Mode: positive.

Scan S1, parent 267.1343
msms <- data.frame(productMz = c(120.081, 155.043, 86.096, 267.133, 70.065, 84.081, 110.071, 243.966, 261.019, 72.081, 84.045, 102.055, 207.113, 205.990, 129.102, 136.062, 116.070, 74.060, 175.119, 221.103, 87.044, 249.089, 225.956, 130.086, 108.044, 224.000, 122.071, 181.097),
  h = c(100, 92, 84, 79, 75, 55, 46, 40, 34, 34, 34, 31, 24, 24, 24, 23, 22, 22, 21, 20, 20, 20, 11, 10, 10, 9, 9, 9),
  assignment = c("C8H10N+ (loss of C5H9NO4)", NA, "C5H12N+ (loss of C8H7NO4)", "C13H19N2O4+ (precursor)", "C4H8N+ (loss of C9H11NO4)", "C5H10N+ (loss of C8H9NO4)", NA, NA, NA, "C4H10N+ (loss of C9H9NO4)", "C4H6NO+ (loss of C9H13NO3)", "C4H8NO2+ (loss of C9H11NO2)", "C11H15N2O2+ (loss of C2H4O2)", NA, "C6H13N2O+ (loss of C7H6O3)", NA, "C5H10NO2+ (loss of C8H9NO2)", "C3H8NO+ (loss of C10H11NO3)", NA, "C12H15NO3+•", "C4H7O2+ (loss of C9H12N2O2)", NA, NA, "C6H12NO2+ (loss of C7H7NO2)", "C6H6NO+ (loss of C7H13NO3)", NA, NA, "C9H13N2O2+ (loss of C4H6O2)"))
Which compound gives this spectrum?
Tentative composition C13H19N2O4+. (p = 0.53). Retention time: 0.8 min.

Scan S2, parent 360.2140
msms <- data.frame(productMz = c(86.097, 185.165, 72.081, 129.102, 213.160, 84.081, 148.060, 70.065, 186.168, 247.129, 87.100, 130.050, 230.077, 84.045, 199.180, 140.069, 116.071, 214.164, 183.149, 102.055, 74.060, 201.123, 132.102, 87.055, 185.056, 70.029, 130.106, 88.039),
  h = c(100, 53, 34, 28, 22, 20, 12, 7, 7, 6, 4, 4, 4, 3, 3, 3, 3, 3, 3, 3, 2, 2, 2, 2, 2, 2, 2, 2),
  assignment = c("C5H12N+", "C10H21N2O+ (loss of C6H9NO5)", "C4H10N+", "C6H13N2O+", "C11H21N2O2+ (loss of C5H9NO4)", "C5H10N+", "C5H10NO4+", "C4H8N+", NA, "C10H19N2O5+ (loss of C6H11NO)", NA, "C5H8NO3+", NA, NA, NA, NA, NA, NA, NA, NA, NA, NA, NA, NA, NA, NA, NA, NA))
Best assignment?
Tentatively Leu-Val-Glu, CC(C)CC(N)C(=O)NC(C(=O)NC(CCC(=O)O)C(=O)O)C(C)C or a related isomer (C16H29N3O6, [M+H]+). Likely class: Polypeptides. (p = 0.50). Retention time: 0.7 min.
Chance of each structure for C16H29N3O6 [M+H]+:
  0.08 Leu-Val-Glu, CC(C)CC(N)C(=O)NC(C(=O)NC(CCC(=O)O)C(=O)O)C(C)C
  0.06 Val-Leu-Glu, CC(C)CC(NC(=O)C(N)C(C)C)C(=O)NC(CCC(=O)O)C(=O)O
  0.86 something else

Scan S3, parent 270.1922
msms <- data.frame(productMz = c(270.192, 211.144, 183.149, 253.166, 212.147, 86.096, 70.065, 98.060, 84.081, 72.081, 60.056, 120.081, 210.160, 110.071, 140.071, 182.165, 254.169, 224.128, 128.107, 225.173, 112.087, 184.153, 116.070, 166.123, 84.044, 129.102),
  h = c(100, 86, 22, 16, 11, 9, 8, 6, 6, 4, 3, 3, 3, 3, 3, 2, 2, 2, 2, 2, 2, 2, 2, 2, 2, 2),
  assignment = c("C12H24N5O2+ (precursor)", "C11H19N2O2+ (loss of CH5N3)", "C10H19N2O+ (loss of C2H5N3O)", "C12H21N4O2+ (loss of NH3)", NA, "C5H12N+ (loss of C7H12N4O2)", "C4H8N+", "C5H8NO+ (loss of C7H16N4O)", "C5H10N+ (loss of C7H14N4O2)", "C4H10N+ (loss of C8H14N4O2)", NA, NA, NA, NA, NA, NA, NA, NA, NA, NA, NA, NA, NA, NA, NA, NA))
What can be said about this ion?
Tentatively cyclo(L-Leu-Arg), CC(C)CC1NC(=O)C(CCCNC(=N)N)NC1=O or a related isomer (C12H23N5O2, [M+H]+). Likely class: Carboxylic acids and derivatives. (p = 0.52). Retention time: 0.8 min.
Chance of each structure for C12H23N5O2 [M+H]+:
  0.44 cyclo(L-Leu-Arg), CC(C)CC1NC(=O)C(CCCNC(=N)N)NC1=O
  0.07 CCC(C)C1NC(=O)C(CCCNC(=N)N)NC1=O (in silico)
  0.49 something else

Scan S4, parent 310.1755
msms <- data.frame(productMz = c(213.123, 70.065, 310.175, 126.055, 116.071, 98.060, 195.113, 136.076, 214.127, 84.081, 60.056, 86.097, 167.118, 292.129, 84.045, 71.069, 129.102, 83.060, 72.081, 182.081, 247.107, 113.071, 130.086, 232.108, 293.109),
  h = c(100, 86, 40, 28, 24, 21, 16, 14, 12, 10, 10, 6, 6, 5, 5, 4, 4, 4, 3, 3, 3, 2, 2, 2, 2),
  assignment = c("C10H17N2O3+ (loss of C5H7NO)", "C4H8N+", "C15H24N3O4+ (precursor)", "C6H8NO2+ (loss of C9H16N2O2)", "C5H10NO2+ (loss of C10H14N2O2)", "C5H8NO+", "C10H15N2O2+ (loss of C5H9NO2)", "C8H10NO+ (loss of C7H14N2O3)", NA, "C5H10N+", NA, "C5H12N+", "C9H15N2O+ (loss of C6H9NO3)", NA, "C4H6NO+", NA, NA, NA, NA, NA, NA, NA, NA, NA, NA))
What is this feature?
Likely Pro-Pro-Pro, O=C(O)C1CCCN1C(=O)C1CCCN1C(=O)C1CCCN1 or a close isomer (C15H23N3O4, [M+H]+). Likely class: Polypeptides. (p = 0.76). Retention time: 0.4 min.
Chance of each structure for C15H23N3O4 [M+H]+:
  0.76 Pro-Pro-Pro, O=C(O)C1CCCN1C(=O)C1CCCN1C(=O)C1CCCN1
  0.24 something else

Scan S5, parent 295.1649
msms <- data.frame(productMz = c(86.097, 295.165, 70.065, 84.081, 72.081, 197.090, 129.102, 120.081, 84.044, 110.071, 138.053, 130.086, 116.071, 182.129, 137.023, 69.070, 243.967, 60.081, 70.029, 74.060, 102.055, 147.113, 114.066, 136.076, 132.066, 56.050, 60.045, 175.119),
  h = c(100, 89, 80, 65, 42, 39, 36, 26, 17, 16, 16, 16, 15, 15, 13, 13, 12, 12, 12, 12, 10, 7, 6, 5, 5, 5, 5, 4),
  assignment = c("C5H12N+", "C15H23N2O4+ (precursor)", "C4H8N+", "C5H10N+", "C4H10N+", NA, "C6H13N2O+ (loss of C9H10O3)", "C8H10N+ (loss of C7H13NO4)", "C4H6NO+", NA, NA, "C6H12NO2+ (loss of C9H11NO2)", "C5H10NO2+ (loss of C10H13NO2)", NA, "C7H5O3+ (loss of C8H18N2O)", "C5H9+", NA, "C3H10N+", "C3H4NO+", "C3H8NO+", "C4H8NO2+ (loss of C11H15NO2)", "C6H15N2O2+ (loss of C9H8O2)", NA, "C8H10NO+ (loss of C7H13NO3)", "C5H10NO3+ (loss of C10H13NO)", "C3H6N+", "C2H6NO+", NA))
Best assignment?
C15H23N2O4+; most likely C15H22N2O4 as [M+H]+. No structure assigned. This scan alone may not settle the call. (p = 0.73). Retention time: 0.8 min.

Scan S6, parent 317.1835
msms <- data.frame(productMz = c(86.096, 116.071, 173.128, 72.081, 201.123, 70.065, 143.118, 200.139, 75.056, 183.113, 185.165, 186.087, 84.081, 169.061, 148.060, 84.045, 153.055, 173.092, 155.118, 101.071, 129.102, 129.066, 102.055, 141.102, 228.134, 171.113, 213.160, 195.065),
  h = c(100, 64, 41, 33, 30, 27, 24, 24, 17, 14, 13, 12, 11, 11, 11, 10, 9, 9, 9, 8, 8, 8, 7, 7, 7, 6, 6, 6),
  assignment = c("C5H12N+", "C5H10NO2+", "C8H17N2O2+ (loss of C5H8N2O3)", "C4H10N+", "C9H17N2O3+ (loss of C4H8N2O2)", "C4H8N+", "C7H15N2O+ (loss of C6H10N2O4)", "C9H18N3O2+ (loss of C4H7NO3)", "C2H7N2O+", "C9H15N2O2+ (loss of C4H10N2O3)", "C10H21N2O+ (loss of C3H4N2O4)", "C7H12N3O3+ (loss of C6H13NO2)", "C5H10N+", "C7H9N2O3+ (loss of C6H16N2O2)", "C5H10NO4+ (loss of C8H15N3O)", "C4H6NO+", "C8H9O3+ (loss of C5H16N4O2)", "C7H13N2O3+ (loss of C6H12N2O2)", "C8H15N2O+ (loss of C5H10N2O4)", "C4H9N2O+", "C6H13N2O+ (loss of C7H12N2O4)", "C5H9N2O2+ (loss of C8H16N2O3)", "C4H8NO2+", "C7H13N2O+ (loss of C6H12N2O4)", "C10H18N3O3+ (loss of C3H7NO2)", "C8H15N2O2+ (loss of C5H10N2O3)", "C11H21N2O2+ (loss of C2H4N2O3)", "C10H11O4+ (loss of C3H14N4O)"))
Annotation?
Tentative composition C13H25N4O5+. This scan alone may not settle the call. (p = 0.73). Retention time: 0.6 min.

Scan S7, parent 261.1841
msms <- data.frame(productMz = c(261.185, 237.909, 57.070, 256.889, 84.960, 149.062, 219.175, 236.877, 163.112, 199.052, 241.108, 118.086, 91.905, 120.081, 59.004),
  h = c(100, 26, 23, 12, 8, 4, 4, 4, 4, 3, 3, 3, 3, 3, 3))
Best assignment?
Neutral losses: C2H2O to 219.175. By mass alone: 163.112 C11H15O+, 57.070 C4H9+. Retention time: 0.0 min.

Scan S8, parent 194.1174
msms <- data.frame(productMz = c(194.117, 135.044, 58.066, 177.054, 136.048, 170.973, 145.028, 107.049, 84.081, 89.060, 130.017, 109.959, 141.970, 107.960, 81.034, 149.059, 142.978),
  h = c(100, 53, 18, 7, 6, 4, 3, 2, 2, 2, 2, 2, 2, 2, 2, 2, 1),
  assignment = c("C11H16NO2+ (precursor)", "C8H7O2+ (loss of C3H9N)", "C3H8N+ (loss of C8H8O2)", NA, NA, NA, NA, "C7H7O+ (loss of C4H9NO)", "C5H10N+ (loss of C6H6O2)", NA, NA, NA, NA, NA, NA, NA, NA))
Annotation?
Tentatively (4-carboxyphenyl)methyl-trimethylazanium, C[N+](C)(C)Cc1ccc(C(=O)O)cc1 (C11H16NO2, [M]+). (p = 0.54). Retention time: 0.2 min.
Chance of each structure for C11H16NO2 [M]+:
  0.54 (4-carboxyphenyl)methyl-trimethylazanium, C[N+](C)(C)Cc1ccc(C(=O)O)cc1
  0.06 (3-carboxyphenyl)methyl-trimethylazanium, C[N+](C)(C)Cc1cccc(C(=O)O)c1
  0.40 something else

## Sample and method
Organism or sample type: Mus musculus
Instrument: Q Exactive
Study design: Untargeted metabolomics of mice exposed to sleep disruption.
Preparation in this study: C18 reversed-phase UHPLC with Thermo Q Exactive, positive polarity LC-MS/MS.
Treatment: sleep disruption (group not specified)
Strain: C57BL/6N
Method: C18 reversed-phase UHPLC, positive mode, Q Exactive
Study: ONR MouseStudy
Accession: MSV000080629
